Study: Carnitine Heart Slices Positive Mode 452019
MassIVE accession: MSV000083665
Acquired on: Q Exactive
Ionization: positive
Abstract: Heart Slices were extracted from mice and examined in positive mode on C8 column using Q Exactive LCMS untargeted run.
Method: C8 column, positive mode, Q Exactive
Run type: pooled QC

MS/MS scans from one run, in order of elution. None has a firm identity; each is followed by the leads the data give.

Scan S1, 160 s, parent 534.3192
(60.0815 | 143) "C3H10N+" | (67.0549 | 26) | (71.0735 | 46) | (81.0704 | 25) | (86.0969 | 469) "C5H12N+" | (91.0545 | 21) | (93.0704 | 25) | (98.9845 | 42) "H4O4P+" | (104.1073 | 713) "C5H14NO+" | (105.1105 | 25) | (124.9999 | 250) "C2H6O4P+" | (184.0733 | 1000) "C5H15NO4P+" | (185.0771 | 38) | (518.3243 | 50) | (534.3191 | 200) "precursor"
Likely the lipid PC 18:2 (C26H48NO8P, [M+H]+).

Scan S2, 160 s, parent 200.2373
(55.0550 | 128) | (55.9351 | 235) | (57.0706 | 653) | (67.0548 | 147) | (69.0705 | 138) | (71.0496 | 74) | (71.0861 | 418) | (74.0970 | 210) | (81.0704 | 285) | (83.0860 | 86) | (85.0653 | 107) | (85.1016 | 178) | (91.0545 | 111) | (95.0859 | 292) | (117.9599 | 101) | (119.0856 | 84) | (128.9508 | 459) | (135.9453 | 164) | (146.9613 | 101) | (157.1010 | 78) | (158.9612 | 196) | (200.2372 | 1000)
Best ion formula, uncertain: C13H30N+.

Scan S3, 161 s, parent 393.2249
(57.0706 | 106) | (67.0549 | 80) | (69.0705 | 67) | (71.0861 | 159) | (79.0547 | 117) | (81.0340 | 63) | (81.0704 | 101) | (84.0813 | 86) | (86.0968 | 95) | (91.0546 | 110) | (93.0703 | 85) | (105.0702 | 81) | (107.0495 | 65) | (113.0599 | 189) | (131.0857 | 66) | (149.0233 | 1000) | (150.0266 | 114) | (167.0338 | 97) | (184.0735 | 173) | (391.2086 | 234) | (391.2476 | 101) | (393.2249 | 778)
Small ions: 131.0857 C10H11+, 113.0599 C6H9O2+, 107.0495 C7H7O+, 105.0702 C8H9+, 93.0703 C7H9+, 91.0546 C7H7+, 86.0968 C5H12N+, 84.0813 C5H10N+, 81.0704 C6H9+, 81.0340 C5H5O+, 79.0547 C6H7+, 71.0861 C5H11+, 69.0705 C5H9+, 67.0549 C5H7+, 57.0706 C4H9+. Formula: undetermined. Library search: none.

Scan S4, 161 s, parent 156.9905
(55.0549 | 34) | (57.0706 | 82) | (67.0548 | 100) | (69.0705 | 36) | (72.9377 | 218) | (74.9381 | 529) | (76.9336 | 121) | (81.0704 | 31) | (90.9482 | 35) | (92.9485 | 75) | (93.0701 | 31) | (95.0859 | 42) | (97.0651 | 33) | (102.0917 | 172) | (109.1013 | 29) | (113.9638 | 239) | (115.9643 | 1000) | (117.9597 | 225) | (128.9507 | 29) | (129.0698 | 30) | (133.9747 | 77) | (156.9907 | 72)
Likely inorganic or metal-containing ion. A better scan would help confirm this.

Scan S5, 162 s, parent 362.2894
(55.0550 | 304) "C4H7+" | (67.0549 | 1000) "C5H7+" | (69.0705 | 256) "C5H9+" | (71.0861 | 276) "C5H11+" | (79.0547 | 380) "C6H7+" | (81.0704 | 604) "C6H9+" | (83.0859 | 239) "C6H11+" | (91.0547 | 357) "C7H7+" | (93.0703 | 473) "C7H9+" | (95.0859 | 305) "C7H11+" | (97.1015 | 241) "C7H13+" | (105.0702 | 258) "C8H9+" | (107.0859 | 317) "C8H11+" | (109.1014 | 823) "C8H13+" | (117.0701 | 227) "C9H9+" | (119.0856 | 283) "C9H11+" | (125.0962 | 240) "C8H13O+" | (155.1065 | 581) "C9H15O2+" | (173.1172 | 561) "C9H17O3+" | (187.1329 | 771) "C10H19O3+" | (203.1274 | 316) "C10H19O4+" | (277.2157 | 363)
Ion C19H40NO5+, likely [M+NH4]+ of C19H36O5; structure open.

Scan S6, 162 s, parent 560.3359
(60.0815 | 138) "C3H10N+" | (62.0608 | 33) | (67.0548 | 64) "C5H7+" | (71.0735 | 60) | (79.0547 | 51) "C6H7+" | (81.0704 | 45) "C6H9+" | (86.0969 | 495) "C5H12N+" | (91.0546 | 62) "C7H7+" | (93.0704 | 42) "C7H9+" | (95.0860 | 31) | (98.9846 | 76) "H4O4P+" | (104.1073 | 708) "C5H14NO+" | (105.0701 | 33) | (105.1105 | 38) | (119.0857 | 31) | (124.9999 | 272) "C2H6O4P+" | (184.0733 | 1000) "C5H15NO4P+" | (185.0768 | 57) | (499.2412 | 32) | (501.2582 | 33) | (542.3276 | 79) "C28H49NO7P+ (H2O lost)" | (560.3386 | 34) "precursor"
Ion C28H51NO8P+, likely [M+H]+ of C28H50NO8P; structure open.

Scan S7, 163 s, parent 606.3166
(60.0815 | 71) "C3H10N+" | (67.0549 | 55) "C5H7+" | (70.0658 | 64) "C4H8N+" | (71.0735 | 59) | (72.0813 | 29) | (79.0548 | 45) "C6H7+" | (84.0811 | 49) "C5H10N+" | (86.0969 | 437) "C5H12N+" | (91.0546 | 74) "C7H7+" | (93.0704 | 40) | (104.1073 | 1000) "C5H14NO+" | (105.0701 | 33) | (105.1105 | 52) | (110.0715 | 38) | (120.0807 | 31) | (124.9999 | 82) | (146.9817 | 126) "C2H5NaO4P+" | (184.0734 | 273) | (423.2503 | 72) | (547.2430 | 346) "C27H41NaO8P+ (C3H9N lost)" | (548.2468 | 105) | (606.3159 | 83) "precursor"
A weak lead: PC 22:5, C30H50NO8P, [M+Na]+.

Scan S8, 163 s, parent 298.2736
(55.0550 | 280) "C4H7+" | (56.0502 | 176) "C3H6N+" | (57.0706 | 231) "C4H9+" | (67.0548 | 451) "C5H7+" | (69.0705 | 357) "C5H9+" | (79.0548 | 265) "C6H7+" | (81.0704 | 466) "C6H9+" | (83.0860 | 151) "C6H11+" | (91.0546 | 198) "C7H7+" | (93.0703 | 281) "C7H9+" | (95.0859 | 377) "C7H11+" | (97.1015 | 114) "C7H13+" | (105.0701 | 182) "C8H9+" | (107.0859 | 148) "C8H11+" | (109.1013 | 176) "C8H13+" | (121.1011 | 115) "C9H13+" | (131.0857 | 130) "C10H11+" | (133.0647 | 208) | (145.1013 | 130) "C11H13+" | (184.0731 | 116) | (280.2630 | 1000) | (281.2670 | 222)
Composition C18H36NO2+; not identified further.
